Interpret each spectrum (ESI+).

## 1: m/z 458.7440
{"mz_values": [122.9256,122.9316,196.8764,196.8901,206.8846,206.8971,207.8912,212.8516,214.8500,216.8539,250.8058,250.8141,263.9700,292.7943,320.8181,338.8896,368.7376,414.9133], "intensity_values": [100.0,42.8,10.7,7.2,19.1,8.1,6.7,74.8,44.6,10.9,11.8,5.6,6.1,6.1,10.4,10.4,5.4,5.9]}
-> Reads as inorganic or metal-containing ion. Elutes at 0.4 min.

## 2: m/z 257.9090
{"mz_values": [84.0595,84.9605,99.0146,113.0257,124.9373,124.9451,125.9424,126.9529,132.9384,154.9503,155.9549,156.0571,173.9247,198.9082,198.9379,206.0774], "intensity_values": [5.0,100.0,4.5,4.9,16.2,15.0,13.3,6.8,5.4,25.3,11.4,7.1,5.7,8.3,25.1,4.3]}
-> Reads as inorganic or metal-containing ion. Elutes at 0.4 min.

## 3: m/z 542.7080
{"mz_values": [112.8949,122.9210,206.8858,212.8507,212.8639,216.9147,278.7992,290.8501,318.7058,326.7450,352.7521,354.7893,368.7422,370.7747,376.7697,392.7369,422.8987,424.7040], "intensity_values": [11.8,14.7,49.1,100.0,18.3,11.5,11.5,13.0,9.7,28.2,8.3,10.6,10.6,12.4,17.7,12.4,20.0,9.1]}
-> Reads as inorganic or metal-containing ion. Elutes at 0.4 min.

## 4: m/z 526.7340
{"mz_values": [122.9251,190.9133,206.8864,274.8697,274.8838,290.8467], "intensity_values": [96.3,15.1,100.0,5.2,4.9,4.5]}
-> Reads as inorganic or metal-containing ion. Elutes at 0.4 min.

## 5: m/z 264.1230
{"mz_values": [91.0556,104.0570,106.0682,113.1280,116.0600,120.0829,132.0442,132.0577,133.0300,135.0820,137.0608,176.1068,177.0888,188.1543,216.1521,217.0388,234.1554,246.1167], "intensity_values": [14.7,6.4,7.9,7.4,7.3,10.8,100.0,19.1,25.0,6.4,15.7,7.0,14.7,7.3,9.6,8.7,12.3,7.8], "ion": ["C7H7+","","","","","","C8H6NO+","","","","C8H9O2+","C11H14NO+","","","","","",""]}
-> Tentative composition C14H18NO4+. Elutes at 3.7 min.

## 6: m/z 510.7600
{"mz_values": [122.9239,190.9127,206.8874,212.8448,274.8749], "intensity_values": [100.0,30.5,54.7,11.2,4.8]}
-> Reads as inorganic or metal-containing ion. Elutes at 0.4 min.

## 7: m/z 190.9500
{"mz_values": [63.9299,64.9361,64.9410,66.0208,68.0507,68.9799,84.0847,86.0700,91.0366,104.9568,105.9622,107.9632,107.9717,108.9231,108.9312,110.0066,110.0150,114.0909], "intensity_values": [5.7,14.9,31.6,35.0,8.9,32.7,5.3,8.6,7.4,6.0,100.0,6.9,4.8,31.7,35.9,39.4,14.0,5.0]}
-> Reads as inorganic or metal-containing ion. Elutes at 0.4 min.

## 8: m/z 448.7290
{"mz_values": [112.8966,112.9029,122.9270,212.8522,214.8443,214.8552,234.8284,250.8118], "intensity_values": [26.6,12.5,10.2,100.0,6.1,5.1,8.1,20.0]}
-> Reads as inorganic or metal-containing ion. Elutes at 0.4 min.

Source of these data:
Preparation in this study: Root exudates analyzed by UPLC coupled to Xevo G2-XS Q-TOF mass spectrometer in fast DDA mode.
Run type: pooled QC
Project: CoverCrop RootExudates LCMS/MS DDA
MassIVE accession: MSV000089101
